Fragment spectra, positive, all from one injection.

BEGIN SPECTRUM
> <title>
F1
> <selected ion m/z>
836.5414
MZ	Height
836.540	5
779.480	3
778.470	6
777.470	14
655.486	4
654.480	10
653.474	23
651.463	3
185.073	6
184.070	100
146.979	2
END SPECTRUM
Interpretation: Composition C46H79NO10P+; not identified further. tR 467 s.

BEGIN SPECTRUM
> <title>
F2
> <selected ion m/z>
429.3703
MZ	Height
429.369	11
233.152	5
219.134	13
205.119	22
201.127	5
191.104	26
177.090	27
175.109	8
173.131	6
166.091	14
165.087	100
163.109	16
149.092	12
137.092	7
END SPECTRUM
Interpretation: Composition C29H49O2+; not identified further. This scan alone may not settle the call. Some main peaks are unassigned, so the spectrum may be mixed. tR 531 s.

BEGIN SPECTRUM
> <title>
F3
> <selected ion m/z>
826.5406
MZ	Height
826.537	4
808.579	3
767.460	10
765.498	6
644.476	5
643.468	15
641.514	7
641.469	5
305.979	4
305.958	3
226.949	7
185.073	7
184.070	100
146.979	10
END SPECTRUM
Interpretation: Composition C46H78NNaO8P+; not identified further. This scan alone may not settle the call. Estimated probability 0.96. tR 539 s.
Peaks: 767.460 C43H69NaO8P+ (C3H9N lost); 826.537 precursor

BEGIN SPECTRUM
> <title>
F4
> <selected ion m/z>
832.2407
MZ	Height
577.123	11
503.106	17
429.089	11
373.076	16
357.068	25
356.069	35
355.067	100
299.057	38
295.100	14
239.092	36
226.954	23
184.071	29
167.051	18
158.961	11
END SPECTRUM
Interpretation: Reads as siloxane background ion. This scan alone may not settle the call. Estimated probability 0.93. tR 541 s.

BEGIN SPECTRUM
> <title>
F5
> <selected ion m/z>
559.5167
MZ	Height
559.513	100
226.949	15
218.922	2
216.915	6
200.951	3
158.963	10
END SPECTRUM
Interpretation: Reads as inorganic or metal-containing ion. This scan alone may not settle the call. Estimated probability 0.78. tR 590 s.

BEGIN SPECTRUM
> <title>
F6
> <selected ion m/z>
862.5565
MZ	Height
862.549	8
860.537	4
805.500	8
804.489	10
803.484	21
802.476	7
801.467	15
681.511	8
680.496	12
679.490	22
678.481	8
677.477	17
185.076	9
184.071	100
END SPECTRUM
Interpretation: Tentative composition C46H82NNaO10P+. This ion alone may not settle the call. Estimated probability 0.74. tR 473 s.
Peaks: 803.484 C43H73NaO10P+ (C3H9N lost); 805.500 C43H75NaO10P+ (C3H7N lost); 862.549 precursor

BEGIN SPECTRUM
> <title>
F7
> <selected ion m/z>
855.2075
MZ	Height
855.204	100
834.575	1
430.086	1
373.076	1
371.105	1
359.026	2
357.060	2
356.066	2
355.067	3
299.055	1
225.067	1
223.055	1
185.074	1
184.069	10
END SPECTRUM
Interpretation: Tentative composition C42H40NaO18+. This scan alone may not settle the call. Estimated probability 0.74. tR 559 s.
Peaks: 355.067 C15H15O10+; 359.026 C13H11O12+; 855.204 precursor

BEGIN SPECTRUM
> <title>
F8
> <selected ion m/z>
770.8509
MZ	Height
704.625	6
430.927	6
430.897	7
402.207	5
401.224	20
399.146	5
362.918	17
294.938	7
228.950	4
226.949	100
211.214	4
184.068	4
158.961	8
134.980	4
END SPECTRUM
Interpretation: Reads as salt cluster ion (C11H7O18F6Na10+). Estimated probability 0.90. tR 623 s.

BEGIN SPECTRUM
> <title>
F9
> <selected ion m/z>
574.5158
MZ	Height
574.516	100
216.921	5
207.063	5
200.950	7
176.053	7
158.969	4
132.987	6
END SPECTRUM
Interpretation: Composition C35H69NNaO3+; not identified further. This ion alone may not settle the call. tR 580 s.

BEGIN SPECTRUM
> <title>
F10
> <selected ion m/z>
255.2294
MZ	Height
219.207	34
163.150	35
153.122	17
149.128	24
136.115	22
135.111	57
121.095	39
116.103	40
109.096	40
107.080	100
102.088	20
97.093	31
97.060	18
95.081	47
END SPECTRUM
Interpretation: Composition C16H31O2+; not identified further. This scan alone may not settle the call. Some main peaks are unassigned, so the spectrum may be mixed. tR 423 s.

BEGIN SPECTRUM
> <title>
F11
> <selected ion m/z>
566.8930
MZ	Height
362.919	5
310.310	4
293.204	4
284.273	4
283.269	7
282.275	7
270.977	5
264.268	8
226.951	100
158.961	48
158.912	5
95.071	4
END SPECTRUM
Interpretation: Reads as inorganic or metal-containing ion. Estimated probability 0.80. tR 583 s.

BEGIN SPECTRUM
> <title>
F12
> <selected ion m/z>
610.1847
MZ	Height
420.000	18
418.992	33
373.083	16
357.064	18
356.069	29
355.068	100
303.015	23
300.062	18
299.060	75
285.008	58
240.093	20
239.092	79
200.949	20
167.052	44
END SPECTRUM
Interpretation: Reads as siloxane background ion. This scan alone may not settle the call. Estimated probability 0.93. tR 586 s.

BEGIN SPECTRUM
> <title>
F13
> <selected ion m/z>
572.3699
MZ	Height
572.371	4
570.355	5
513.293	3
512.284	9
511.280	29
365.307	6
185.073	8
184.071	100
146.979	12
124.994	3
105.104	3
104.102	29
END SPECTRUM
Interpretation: Composition C30H55NO7P+; not identified further. This scan alone may not settle the call. tR 371 s.

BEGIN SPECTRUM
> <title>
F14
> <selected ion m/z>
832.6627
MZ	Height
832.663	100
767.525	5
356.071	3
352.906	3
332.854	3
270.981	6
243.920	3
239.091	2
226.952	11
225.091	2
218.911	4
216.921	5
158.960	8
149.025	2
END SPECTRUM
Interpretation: Composition C48H91NNaO8+; not identified further. This ion alone may not settle the call. tR 613 s.

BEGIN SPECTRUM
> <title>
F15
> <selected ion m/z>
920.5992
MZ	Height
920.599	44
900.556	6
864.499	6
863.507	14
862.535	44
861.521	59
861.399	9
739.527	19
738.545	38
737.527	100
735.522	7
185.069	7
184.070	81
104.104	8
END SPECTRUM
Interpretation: Tentative composition C51H87NO11P+. tR 468 s.
Peaks: 861.521 C48H78O11P+ (C3H9N lost); 920.599 precursor

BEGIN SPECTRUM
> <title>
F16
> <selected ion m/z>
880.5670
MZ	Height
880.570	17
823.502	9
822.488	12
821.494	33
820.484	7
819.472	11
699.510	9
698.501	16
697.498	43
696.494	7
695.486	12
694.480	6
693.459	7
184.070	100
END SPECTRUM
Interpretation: Tentative composition C46H84NNaO11P+. This ion alone may not settle the call. Estimated probability 0.63. tR 441 s.
Peaks: 821.494 C43H75NaO11P+ (C3H9N lost); 822.488 C42H74NNaO11P+ (C4H10 lost); 823.502 C43H77NaO11P+ (C3H7N lost); 880.570 precursor

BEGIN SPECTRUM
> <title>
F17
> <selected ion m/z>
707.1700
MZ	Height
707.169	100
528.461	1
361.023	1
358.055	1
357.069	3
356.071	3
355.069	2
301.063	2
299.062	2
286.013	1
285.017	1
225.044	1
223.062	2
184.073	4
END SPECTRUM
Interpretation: Reads as siloxane background ion. This scan alone may not settle the call. Estimated probability 0.93. tR 514 s.

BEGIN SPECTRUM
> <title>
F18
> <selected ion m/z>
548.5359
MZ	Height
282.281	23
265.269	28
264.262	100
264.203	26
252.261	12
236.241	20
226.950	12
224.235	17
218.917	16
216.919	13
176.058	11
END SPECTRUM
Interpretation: Composition C36H70NO2+; not identified further. This scan alone may not settle the call. Some main peaks are unassigned, so the spectrum may be mixed. tR 600 s.

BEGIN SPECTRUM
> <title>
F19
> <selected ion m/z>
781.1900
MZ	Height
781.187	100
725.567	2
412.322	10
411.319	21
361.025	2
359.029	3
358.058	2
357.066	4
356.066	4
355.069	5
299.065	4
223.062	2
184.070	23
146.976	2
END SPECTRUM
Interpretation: Reads as siloxane background ion. This scan alone may not settle the call. Estimated probability 0.93. tR 536 s.

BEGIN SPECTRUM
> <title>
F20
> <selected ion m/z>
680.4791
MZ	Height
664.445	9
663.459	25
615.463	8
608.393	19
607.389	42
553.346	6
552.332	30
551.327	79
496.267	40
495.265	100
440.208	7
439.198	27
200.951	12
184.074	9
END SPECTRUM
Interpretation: Likely Tris(2,4-di-tert-butylphenyl)phosphate, CC(C)(C)c1ccc(OP(=O)(Oc2ccc(C(C)(C)C)cc2C(C)(C)C)Oc2ccc(C(C)(C)C)cc2C(C)(C)C)c(C(C)(C)C)c1 (C42H63O4P, [M+NH4]+). Estimated probability 0.77. tR 592 s.
Possible structures for C42H63O4P [M+NH4]+ (probability): Tris(2,4-di-tert-butylphenyl)phosphate, CC(C)(C)c1ccc(OP(=O)(Oc2ccc(C(C)(C)C)cc2C(C)(C)C)Oc2ccc(C(C)(C)C)cc2C(C)(C)C)c(C(C)(C)C)c1, p=0.77; other, p=0.23
Peaks: 495.265 C30H40O4P+ (C12H27N lost); 551.327 C34H48O4P+ (C8H19N lost); 553.346 C34H50O4P+ (C8H17N lost); 607.389 C38H56O4P+ (C4H11N lost); 663.459 C42H64O4P+ (NH3 lost); 664.445 C41H63NO4P+ (CH4 lost)

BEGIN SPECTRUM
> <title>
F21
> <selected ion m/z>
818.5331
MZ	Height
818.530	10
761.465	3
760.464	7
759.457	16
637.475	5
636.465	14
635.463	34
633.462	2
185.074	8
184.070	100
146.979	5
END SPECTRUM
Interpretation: Tentative composition C44H78NNaO9P+. Estimated probability 0.83. tR 471 s.
Peaks: 759.457 C41H69NaO9P+ (C3H9N lost); 818.530 precursor

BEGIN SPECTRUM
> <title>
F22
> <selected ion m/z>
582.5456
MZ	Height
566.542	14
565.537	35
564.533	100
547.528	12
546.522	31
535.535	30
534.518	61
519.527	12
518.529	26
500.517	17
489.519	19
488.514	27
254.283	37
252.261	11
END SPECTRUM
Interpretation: Likely the lipid Cer 36:1;O3 (C36H71NO4, [M+H]+). Estimated probability 0.77. tR 515 s.
Peaks: 254.283 C17H36N+; 488.514 C34H66N+ (C2H6O4 lost); 500.517 C35H66N+ (CH6O4 lost); 518.529 C35H68NO+ (CH2O2 + H2O lost); 534.518 C35H68NO2+ (CH4O2 lost); 546.522 C36H68NO2+ (2 H2O lost); 564.533 C36H70NO3+ (H2O lost)

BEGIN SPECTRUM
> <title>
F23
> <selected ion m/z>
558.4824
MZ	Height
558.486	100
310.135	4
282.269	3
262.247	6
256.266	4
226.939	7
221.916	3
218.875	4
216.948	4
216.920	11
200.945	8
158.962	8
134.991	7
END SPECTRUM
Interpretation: Tentative composition C36H64NO3+. This scan alone may not settle the call. tR 542 s.

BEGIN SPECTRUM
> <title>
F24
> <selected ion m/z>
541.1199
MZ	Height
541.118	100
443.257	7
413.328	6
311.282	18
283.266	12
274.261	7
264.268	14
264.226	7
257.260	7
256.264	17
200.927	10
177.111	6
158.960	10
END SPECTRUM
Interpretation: Reads as siloxane background ion. This scan alone may not settle the call. Estimated probability 0.93. tR 561 s.

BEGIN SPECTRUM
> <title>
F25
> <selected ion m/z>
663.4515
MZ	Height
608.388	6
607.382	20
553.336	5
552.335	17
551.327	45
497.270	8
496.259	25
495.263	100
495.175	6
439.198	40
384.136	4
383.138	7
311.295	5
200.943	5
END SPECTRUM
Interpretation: Likely Tris(2,4-di-tert-butylphenyl)phosphate, CC(C)(C)c1ccc(OP(=O)(Oc2ccc(C(C)(C)C)cc2C(C)(C)C)Oc2ccc(C(C)(C)C)cc2C(C)(C)C)c(C(C)(C)C)c1 (C42H63O4P, [M+H]+). Estimated probability 0.83. tR 592 s.
Possible structures for C42H63O4P [M+H]+ (probability): Tris(2,4-di-tert-butylphenyl)phosphate, CC(C)(C)c1ccc(OP(=O)(Oc2ccc(C(C)(C)C)cc2C(C)(C)C)Oc2ccc(C(C)(C)C)cc2C(C)(C)C)c(C(C)(C)C)c1, p=0.83; other, p=0.17
Peaks: 383.138 C22H24O4P+; 495.263 C30H40O4P+ (C12H24 lost); 551.327 C34H48O4P+ (C8H16 lost)

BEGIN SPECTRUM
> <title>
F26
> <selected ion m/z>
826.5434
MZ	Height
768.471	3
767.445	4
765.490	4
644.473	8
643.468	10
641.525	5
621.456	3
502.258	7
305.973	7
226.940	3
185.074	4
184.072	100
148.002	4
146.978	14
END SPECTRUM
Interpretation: A weak lead: PC 40:9;O, C48H78NO9P, [M+H-H2O]+. This scan alone may not settle the call. Estimated probability 0.67. tR 544 s.
Peaks: 502.258 C24H41NO8P+

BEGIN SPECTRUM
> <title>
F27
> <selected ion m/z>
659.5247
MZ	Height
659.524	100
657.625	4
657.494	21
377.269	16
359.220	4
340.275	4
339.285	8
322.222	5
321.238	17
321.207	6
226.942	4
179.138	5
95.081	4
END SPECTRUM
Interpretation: Composition C39H72NaO6+; not identified further. This scan alone may not settle the call. Estimated probability 0.91. tR 557 s.
Peaks: 321.207 C19H29O4+; 321.238 C18H34NaO3+; 339.285 C19H40NaO3+; 659.524 precursor

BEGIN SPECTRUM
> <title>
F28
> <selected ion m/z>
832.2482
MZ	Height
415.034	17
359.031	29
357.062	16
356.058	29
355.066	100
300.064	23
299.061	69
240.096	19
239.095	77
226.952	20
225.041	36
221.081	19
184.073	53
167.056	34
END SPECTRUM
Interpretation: Reads as siloxane background ion. Estimated probability 0.95. tR 543 s.

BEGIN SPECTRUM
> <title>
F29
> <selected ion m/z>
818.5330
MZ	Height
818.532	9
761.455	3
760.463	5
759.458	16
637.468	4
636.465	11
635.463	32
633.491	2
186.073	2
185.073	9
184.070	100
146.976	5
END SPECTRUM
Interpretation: Tentative composition C44H78NNaO9P+. Estimated probability 0.83. tR 469 s.
Peaks: 759.458 C41H69NaO9P+ (C3H9N lost); 818.532 precursor

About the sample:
Source given for the study: animalia
Instrument: maXis
Preparation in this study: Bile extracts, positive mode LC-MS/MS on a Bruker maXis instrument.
Material: bile
Method: positive mode LC-MS/MS, maXis
Title: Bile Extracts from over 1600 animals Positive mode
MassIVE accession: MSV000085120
